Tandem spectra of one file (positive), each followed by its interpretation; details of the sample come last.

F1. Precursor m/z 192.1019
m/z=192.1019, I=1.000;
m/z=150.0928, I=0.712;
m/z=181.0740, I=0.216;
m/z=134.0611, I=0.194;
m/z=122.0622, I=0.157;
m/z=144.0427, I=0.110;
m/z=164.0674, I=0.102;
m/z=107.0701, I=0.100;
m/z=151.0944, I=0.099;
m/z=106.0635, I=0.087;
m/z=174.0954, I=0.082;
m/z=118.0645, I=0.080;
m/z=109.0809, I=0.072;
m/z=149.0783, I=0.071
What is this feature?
The ion is C11H14NO2+. A better scan would help confirm this. tR 2.2 min.

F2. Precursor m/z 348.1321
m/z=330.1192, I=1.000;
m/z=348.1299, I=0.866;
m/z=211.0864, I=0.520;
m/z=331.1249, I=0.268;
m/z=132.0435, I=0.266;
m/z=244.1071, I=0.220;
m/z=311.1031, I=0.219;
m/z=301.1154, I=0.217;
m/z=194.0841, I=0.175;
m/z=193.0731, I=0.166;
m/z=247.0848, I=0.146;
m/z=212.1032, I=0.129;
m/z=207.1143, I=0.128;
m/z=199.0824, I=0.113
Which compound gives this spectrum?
Mass differences fit C2H8NO4P to 207.1143. tR 2.3 min.

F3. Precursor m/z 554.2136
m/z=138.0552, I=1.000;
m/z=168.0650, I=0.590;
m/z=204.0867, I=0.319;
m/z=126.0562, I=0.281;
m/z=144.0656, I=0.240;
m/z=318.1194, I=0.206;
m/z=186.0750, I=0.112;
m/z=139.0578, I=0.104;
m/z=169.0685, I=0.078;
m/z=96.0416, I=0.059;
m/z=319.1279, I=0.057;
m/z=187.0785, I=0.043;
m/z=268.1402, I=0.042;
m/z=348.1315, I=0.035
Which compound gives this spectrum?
Fragments with one fitting formula: 144.0656 C6H10NO3+, 138.0552 C7H8NO2+. tR 2.4 min.

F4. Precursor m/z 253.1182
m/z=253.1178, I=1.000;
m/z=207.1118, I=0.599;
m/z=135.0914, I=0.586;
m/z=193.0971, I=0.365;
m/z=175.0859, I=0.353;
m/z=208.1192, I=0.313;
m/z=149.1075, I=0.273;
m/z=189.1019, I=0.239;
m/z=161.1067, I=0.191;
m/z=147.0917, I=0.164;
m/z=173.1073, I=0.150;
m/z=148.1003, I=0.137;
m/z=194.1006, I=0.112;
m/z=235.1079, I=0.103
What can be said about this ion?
The ion is C12H17N2O4+. tR 2.5 min.
Fragment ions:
m/z 135.0914 C8H11N2+ (C4H6O4 lost)
m/z 147.0917 C9H11N2+ (C3H6O4 lost)
m/z 148.1003 C9H12N2+•
m/z 149.1075 C9H13N2+ (C3H4O4 lost)
m/z 161.1067 C10H13N2+ (C2H4O4 lost)
m/z 173.1073 C11H13N2+ (CH4O4 lost)
m/z 175.0859 C10H11N2O+ (C2H6O3 lost)
m/z 189.1019 C11H13N2O+ (CH2O2 + H2O lost)
m/z 193.0971 C10H13N2O2+ (C2H4O2 lost)
m/z 235.1079 C12H15N2O3+ (H2O lost)
m/z 253.1178 C12H17N2O4+ (precursor)

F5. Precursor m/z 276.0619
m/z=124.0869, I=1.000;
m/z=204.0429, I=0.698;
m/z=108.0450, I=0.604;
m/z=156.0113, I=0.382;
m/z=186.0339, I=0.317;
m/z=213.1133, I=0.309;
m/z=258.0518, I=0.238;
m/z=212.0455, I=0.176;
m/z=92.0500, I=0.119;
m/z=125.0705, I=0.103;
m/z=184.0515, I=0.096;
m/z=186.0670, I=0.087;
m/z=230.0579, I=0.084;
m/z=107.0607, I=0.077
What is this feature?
Tentative composition C12H10N3O5+. A better scan would help confirm this. tR 2.5 min.

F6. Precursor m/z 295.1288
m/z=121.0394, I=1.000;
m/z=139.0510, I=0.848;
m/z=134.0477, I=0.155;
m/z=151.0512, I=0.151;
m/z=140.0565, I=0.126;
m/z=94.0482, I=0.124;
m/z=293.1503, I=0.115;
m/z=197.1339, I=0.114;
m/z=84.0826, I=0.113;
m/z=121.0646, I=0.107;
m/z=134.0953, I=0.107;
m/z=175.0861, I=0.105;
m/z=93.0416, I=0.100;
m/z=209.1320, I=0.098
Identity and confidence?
Ion C14H19N2O5+, likely [M+H]+ of C14H18N2O5; structure open. tR 2.6 min.
Fragment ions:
m/z 121.0394 C6H5N2O+ (C8H14O4 lost)
m/z 121.0646 C8H9O+ (C6H10N2O4 lost)
m/z 134.0477 C7H6N2O+•
m/z 139.0510 C6H7N2O2+ (C8H12O3 lost)
m/z 151.0512 C7H7N2O2+ (C7H12O3 lost)
m/z 175.0861 C10H11N2O+ (C4H8O4 lost)

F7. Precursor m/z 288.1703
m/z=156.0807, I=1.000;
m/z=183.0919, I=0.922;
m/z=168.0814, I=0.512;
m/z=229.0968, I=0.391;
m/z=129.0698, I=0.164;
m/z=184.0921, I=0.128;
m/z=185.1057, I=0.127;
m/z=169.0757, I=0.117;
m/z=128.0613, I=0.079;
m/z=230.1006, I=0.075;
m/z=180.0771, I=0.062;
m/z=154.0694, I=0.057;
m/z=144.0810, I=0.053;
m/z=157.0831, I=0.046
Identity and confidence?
Tentative composition C16H22N3O2+. tR 2.6 min.
Fragment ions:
m/z 129.0698 C10H9+ (C6H13N3O2 lost)
m/z 144.0810 C10H10N+ (C6H12N2O2 lost)
m/z 156.0807 C11H10N+ (C5H12N2O2 lost)
m/z 168.0814 C12H10N+ (C4H12N2O2 lost)
m/z 169.0757 C11H9N2+ (C5H13NO2 lost)
m/z 180.0771 C8H10N3O2+ (C8H12 lost)
m/z 183.0919 C12H11N2+ (C4H11NO2 lost)
m/z 229.0968 C13H13N2O2+ (C3H9N lost)

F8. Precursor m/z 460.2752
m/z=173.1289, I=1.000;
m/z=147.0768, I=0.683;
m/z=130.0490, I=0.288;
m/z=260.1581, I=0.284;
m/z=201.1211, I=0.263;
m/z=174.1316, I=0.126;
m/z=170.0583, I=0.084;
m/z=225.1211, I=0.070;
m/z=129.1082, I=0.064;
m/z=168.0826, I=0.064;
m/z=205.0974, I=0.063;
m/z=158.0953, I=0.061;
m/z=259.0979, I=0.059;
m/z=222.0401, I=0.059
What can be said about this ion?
Tentative composition C20H38N5O7+. A better scan would help confirm this. tR 2.7 min.
Fragment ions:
m/z 130.0490 C5H8NO3+
m/z 147.0768 C5H11N2O3+
m/z 173.1289 C8H17N2O2+
m/z 205.0974 C11H13N2O2+
m/z 222.0401 C10H8NO5+

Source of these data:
Sample origin: Mus musculus
Instrument: impact
Material: caecum tissue
Health: healthy
Extract: methanol-water (1:1)
Method: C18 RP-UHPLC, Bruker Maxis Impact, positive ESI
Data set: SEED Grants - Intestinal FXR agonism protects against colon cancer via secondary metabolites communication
Tags: SEED Grants, Mouse, GNPS, Metabolomics
